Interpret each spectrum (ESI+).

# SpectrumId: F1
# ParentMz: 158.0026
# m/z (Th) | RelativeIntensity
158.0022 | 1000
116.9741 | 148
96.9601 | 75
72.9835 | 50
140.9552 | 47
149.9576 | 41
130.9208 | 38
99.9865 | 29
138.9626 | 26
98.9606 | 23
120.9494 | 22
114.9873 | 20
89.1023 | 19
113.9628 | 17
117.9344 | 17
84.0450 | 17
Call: Likely inorganic or metal-containing ion. RT 0.1 min.

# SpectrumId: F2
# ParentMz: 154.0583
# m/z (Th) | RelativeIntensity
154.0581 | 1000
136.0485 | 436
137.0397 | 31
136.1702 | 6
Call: Mass differences fit H2O to 136.0485. Best ion formula, uncertain: C4H9N3NaO2+. This scan alone may not settle the call. RT 1.3 min.
Structure candidates for C4H9N3O2 [M+Na]+, most likely first: Creatine, CN(CC(=O)O)C(=N)N (0.28) | something else (0.72)

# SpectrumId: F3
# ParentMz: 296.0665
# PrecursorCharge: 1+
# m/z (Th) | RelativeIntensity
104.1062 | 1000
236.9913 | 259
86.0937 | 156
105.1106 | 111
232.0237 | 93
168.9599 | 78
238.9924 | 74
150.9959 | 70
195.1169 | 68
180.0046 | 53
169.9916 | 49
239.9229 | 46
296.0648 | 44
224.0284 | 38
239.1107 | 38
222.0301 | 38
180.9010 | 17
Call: Mass differences fit C3H9N to 236.9913. Likely Glycero-3-phosphocholine, C[N+](C)(C)CCOP(=O)([O-])OCC(O)CO (C8H20NO6P, [M+K]+). Class: Glycerophospholipids. This scan alone may not settle the call. RT 1.3 min.
Structure candidates for C8H20NO6P [M+K]+, most likely first: Glycero-3-phosphocholine, C[N+](C)(C)CCOP(=O)([O-])OCC(O)CO (0.89) | something else (0.11)

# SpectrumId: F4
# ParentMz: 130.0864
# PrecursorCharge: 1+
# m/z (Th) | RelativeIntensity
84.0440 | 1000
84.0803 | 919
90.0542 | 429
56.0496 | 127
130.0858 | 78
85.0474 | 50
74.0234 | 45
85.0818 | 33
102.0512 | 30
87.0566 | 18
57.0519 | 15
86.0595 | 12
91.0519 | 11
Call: Mass differences fit CH2O2 to 84.0803, C2H6O to 84.0440. Tentatively Pipecolic acid, O=C(O)C1CCCCN1 (C6H11NO2, [M+H]+). RT 1.7 min.
Structure candidates for C6H11NO2 [M+H]+, most likely first: Pipecolic acid, O=C(O)C1CCCCN1 (0.68) | something else (0.32)

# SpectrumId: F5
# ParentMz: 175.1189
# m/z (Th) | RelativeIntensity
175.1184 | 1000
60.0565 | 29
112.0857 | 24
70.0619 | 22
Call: Likely Arginine, NC(N)=NCCCC(N)C(=O)O or a close isomer (C6H14N4O2, [M+H]+). Class: Carboxylic acids and derivatives. RT 1.3 min.
Structure candidates for C6H14N4O2 [M+H]+, most likely first: Arginine, NC(N)=NCCCC(N)C(=O)O (0.44) | 5-(diaminomethylideneamino)-2-hydroxypentanamide, N=C(N)NCCCC(O)C(N)=O (in silico) (0.03) | something else (0.53)

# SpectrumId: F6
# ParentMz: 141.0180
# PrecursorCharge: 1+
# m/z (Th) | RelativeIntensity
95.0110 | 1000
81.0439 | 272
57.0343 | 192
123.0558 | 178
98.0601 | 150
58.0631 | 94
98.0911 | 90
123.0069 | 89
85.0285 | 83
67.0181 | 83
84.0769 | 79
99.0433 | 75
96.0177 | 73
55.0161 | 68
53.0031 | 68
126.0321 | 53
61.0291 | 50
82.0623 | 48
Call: Mass differences fit CH2O2 to 95.0110. Ion formula C6H5O4+; adduct and structure open. This scan alone may not settle the call. RT 1.7 min.

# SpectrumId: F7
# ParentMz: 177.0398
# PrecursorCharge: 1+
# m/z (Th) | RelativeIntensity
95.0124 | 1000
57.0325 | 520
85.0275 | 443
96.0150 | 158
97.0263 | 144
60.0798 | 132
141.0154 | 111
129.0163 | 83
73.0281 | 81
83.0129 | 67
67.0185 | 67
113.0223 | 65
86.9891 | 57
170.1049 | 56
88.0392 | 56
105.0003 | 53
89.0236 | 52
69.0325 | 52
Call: Likely Ascorbic acid, O=C1OC(C(O)CO)C(O)=C1O (C6H8O6, [M+H]+). RT 1.5 min.
Structure candidates for C6H8O6 [M+H]+, most likely first: Ascorbic acid, O=C1OC(C(O)CO)C(O)=C1O (0.81) | 3,4,5-trihydroxy-2-(hydroxymethyl)-2,3-dihydropyran-6-one, O=C1OC(CO)C(O)C(O)=C1O (0.04) | something else (0.15)

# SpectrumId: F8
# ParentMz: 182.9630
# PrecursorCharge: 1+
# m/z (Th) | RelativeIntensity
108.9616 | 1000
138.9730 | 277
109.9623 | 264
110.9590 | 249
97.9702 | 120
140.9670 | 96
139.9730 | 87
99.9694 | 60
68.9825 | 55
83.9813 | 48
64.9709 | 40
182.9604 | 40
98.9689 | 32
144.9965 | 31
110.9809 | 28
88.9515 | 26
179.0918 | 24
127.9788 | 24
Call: Likely inorganic or metal-containing ion. RT 1.0 min.

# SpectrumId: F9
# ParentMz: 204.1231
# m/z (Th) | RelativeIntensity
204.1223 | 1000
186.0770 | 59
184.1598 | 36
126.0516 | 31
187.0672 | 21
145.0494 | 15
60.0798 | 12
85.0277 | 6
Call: Mass differences fit C3H9N to 145.0494. Ion formula C9H18NO4+; adduct and structure open. This scan alone may not settle the call. RT 1.8 min.

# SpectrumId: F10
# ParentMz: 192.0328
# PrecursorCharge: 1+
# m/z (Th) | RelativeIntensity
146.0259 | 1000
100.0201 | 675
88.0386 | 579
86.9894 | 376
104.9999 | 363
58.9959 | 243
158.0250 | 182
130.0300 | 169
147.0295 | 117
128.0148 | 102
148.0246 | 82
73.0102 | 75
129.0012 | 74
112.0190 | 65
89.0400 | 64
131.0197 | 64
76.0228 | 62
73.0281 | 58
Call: Mass differences fit CH2O2 to 146.0259. Likely formula C6H9NO4S ([M+H]+, ion C6H10NO4S+). Class: Carboxylic acids and derivatives. This scan alone may not settle the call. RT 1.5 min.
Structure candidates for C6H9NO4S [M+H]+, most likely first: thiomorpholine-2,5-dicarboxylic acid, O=C(O)C1CSC(C(=O)O)CN1 (0.31) | 2-methyl-1,3-thiazolidine-2,4-dicarboxylic acid, CC1(C(=O)O)NC(C(=O)O)CS1 (0.21) | thiomorpholine-3,5-dicarboxylic acid, O=C(O)C1CSCC(C(=O)O)N1 (0.06) | 2-(carboxymethyl)-1,3-thiazolidine-4-carboxylic acid, O=C(O)CC1NC(C(=O)O)CS1 (0.03) | something else (0.39)

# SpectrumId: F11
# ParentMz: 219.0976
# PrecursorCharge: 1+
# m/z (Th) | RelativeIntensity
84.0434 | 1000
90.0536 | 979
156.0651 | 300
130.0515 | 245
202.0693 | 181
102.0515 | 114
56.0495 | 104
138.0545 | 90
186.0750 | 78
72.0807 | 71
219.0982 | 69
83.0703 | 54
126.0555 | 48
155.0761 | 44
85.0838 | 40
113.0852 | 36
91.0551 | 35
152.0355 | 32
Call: Mass differences fit NH3 to 202.0693, C5H7NO3 to 90.0536. Tentatively CC(NC(=O)CCC(N)C(=O)O)C(=O)O (C8H14N2O5, [M+H]+). RT 1.5 min.
Structure candidates for C8H14N2O5 [M+H]+, most likely first: CC(NC(=O)CCC(N)C(=O)O)C(=O)O (0.66) | something else (0.34)

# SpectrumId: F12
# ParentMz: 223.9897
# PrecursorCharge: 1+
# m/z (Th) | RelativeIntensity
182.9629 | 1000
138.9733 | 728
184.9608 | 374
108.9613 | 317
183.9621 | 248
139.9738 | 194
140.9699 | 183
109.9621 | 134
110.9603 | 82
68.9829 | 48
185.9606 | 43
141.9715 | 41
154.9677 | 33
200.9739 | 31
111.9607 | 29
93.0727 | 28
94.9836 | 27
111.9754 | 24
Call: Likely inorganic or metal-containing ion. RT 1.0 min.

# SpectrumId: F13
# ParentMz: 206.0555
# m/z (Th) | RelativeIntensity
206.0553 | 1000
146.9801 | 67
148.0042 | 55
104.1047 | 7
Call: Best ion formula, uncertain: C5H14NNaO4P+. RT 1.3 min.

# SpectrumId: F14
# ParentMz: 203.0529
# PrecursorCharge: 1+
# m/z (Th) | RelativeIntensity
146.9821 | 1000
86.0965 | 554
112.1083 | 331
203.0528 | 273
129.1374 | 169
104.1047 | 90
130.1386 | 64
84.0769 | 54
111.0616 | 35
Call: Not annotated. RT 1.3 min.

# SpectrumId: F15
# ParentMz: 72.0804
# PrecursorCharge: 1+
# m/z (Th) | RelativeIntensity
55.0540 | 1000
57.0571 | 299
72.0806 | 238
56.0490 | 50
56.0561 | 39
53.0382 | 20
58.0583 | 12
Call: Mass differences fit NH3 to 55.0540. Fragments: 56.0490 C3H6N+, 55.0540 C4H7+. Ion formula C4H10N+; adduct and structure open. RT 1.5 min.

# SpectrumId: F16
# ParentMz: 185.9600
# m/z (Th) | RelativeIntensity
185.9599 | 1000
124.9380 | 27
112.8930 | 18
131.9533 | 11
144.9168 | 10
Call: Likely inorganic or metal-containing ion. RT 1.2 min.

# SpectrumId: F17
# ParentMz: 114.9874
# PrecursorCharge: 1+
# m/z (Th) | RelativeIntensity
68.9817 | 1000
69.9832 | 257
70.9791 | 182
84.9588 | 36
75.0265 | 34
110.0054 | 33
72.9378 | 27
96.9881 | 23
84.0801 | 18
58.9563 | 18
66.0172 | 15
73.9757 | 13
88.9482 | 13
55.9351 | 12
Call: Likely inorganic or metal-containing ion. RT 1.0 min.

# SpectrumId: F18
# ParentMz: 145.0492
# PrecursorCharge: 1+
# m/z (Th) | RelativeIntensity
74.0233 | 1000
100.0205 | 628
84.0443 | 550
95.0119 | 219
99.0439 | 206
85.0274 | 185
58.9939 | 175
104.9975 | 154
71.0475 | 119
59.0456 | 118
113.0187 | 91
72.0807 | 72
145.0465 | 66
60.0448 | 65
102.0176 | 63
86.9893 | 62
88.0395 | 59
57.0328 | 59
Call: Mass differences fit CH2O2 to 99.0439, C2H4O2 to 85.0274, C2H2O3 to 71.0475. Ion formula C6H9O4+; adduct and structure open. This scan alone may not settle the call. Much of the strong signal is not assigned to this ion. RT 1.6 min.

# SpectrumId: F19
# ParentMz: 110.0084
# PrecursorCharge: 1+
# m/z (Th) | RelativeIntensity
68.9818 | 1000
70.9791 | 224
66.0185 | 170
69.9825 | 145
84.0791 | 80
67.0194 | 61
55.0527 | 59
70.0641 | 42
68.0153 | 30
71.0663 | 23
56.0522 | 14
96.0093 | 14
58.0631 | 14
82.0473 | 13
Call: Likely inorganic or metal-containing ion. RT 1.0 min.

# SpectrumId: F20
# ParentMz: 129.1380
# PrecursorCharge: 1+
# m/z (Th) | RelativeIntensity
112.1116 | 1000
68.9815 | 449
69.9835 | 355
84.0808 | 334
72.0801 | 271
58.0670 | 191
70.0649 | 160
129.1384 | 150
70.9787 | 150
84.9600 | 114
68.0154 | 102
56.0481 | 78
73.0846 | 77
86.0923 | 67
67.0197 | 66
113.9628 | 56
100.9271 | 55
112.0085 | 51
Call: Mass differences fit NH3 to 112.1116, C2H7N to 84.0808, C3H9N to 70.0649. Best ion formula, uncertain: C7H17N2+. Another ion of the same compound would help confirm this. RT 1.1 min.

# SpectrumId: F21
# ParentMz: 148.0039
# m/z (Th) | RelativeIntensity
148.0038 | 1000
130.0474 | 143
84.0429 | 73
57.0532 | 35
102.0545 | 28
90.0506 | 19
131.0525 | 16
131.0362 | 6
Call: Best ion formula, uncertain: C2H7NNaO3S+. RT 1.3 min.

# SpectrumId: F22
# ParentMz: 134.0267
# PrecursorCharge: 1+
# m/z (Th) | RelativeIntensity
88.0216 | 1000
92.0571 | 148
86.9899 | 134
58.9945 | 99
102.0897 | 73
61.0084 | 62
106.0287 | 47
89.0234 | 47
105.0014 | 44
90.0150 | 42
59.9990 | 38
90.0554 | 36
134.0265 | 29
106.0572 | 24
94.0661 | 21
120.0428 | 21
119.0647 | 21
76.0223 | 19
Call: Mass differences fit CH2O2 to 88.0216. Tentatively Thiazolidine-4-carboxylic acid, O=C(O)C1CSCN1 (C4H7NO2S, [M+H]+). This scan alone may not settle the call. RT 1.4 min.
Structure candidates for C4H7NO2S [M+H]+, most likely first: Thiazolidine-4-carboxylic acid, O=C(O)C1CSCN1 (0.66) | something else (0.34)

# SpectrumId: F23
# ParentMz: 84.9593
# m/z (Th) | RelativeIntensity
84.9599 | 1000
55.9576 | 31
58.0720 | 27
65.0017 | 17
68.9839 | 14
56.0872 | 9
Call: Likely inorganic or metal-containing ion. This scan alone may not settle the call. RT 1.0 min.

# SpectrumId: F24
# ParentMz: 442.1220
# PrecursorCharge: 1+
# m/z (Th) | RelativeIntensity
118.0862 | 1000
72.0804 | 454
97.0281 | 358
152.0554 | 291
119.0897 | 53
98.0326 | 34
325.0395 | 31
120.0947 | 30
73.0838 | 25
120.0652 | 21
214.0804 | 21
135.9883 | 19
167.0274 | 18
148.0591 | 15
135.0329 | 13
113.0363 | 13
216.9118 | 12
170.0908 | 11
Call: Low-mass fragments fit 118.0862 C5H12NO2+, 72.0804 C4H10N+. RT 1.5 min.

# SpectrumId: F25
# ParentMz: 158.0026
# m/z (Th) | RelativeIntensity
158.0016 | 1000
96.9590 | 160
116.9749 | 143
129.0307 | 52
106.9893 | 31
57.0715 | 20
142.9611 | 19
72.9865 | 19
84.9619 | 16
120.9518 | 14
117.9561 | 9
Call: Likely inorganic or metal-containing ion. RT 0.6 min.

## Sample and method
Organism: Homo sapiens
Mass spectrometer: 6545 Q-TOF LC/MS
Sample metadata: material: lung cancer cell lysate; strain: A549
Project: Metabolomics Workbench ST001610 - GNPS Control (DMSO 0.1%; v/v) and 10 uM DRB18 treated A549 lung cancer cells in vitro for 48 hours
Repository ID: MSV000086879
